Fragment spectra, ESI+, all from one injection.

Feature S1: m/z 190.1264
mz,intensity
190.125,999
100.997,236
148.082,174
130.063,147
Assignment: Ion formula probably C9H20NOS+. Retention 0.9 min.

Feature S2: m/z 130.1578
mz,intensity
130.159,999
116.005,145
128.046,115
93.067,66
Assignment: Ion formula probably C8H20N+. This scan alone may not settle the call. Retention 1.0 min.

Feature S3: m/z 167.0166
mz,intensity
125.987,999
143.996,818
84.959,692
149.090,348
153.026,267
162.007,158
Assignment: Reads as manganese adduct ion (MnC6H10NO+). Retention 1.4 min.

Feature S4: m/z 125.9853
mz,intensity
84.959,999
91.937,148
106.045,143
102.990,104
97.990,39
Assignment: Reads as calcium adduct ion (CaC3H4NO2+). This scan alone may not settle the call. Retention 1.5 min.

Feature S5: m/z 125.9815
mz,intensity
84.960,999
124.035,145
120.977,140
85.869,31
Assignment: Likely inorganic or metal-containing ion. Retention 2.0 min.

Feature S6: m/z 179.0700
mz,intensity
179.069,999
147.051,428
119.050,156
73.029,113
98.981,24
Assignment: Likely formula C10H10O3 ([M+H]+, ion C10H11O3+). Retention 2.1 min.

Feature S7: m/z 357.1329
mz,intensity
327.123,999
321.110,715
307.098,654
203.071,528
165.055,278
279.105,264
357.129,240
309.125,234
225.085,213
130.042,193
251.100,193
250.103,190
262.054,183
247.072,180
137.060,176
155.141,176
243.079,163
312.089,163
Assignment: Likely formula C20H20O6 ([M+H]+, ion C20H21O6+). Retention 3.0 min.
Peak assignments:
357.129 C20H21O6+ precursor
327.123 C19H19O5+ (CH2O lost)
321.110 C20H17O4+ (2 H2O lost)
307.098 C19H15O4+ (CH6O2 lost)
243.079 C18H11O+ (C2H10O5 lost)
203.071 C12H11O3+ (C8H10O3 lost)
165.055 C9H9O3+ (C11H12O3 lost)
137.060 C8H9O2+

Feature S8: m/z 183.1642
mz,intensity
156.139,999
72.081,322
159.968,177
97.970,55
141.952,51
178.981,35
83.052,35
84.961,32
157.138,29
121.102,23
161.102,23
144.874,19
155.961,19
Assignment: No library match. Formula: undetermined. Fragments with one fitting formula: 156.139 C9H18NO+. Retention 3.2 min.

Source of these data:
Organism or sample type: Rosmarinus officinalis
Instrument: Maxis II qTOF
Material: stem
Method: Maxis II qTOF
Setting: plant zone 2
Data set: Rosmarinus officinalis - Rosemary plant - 3D molecular cartography
Tags: Rosmary, 3d molecular cartography
Accession: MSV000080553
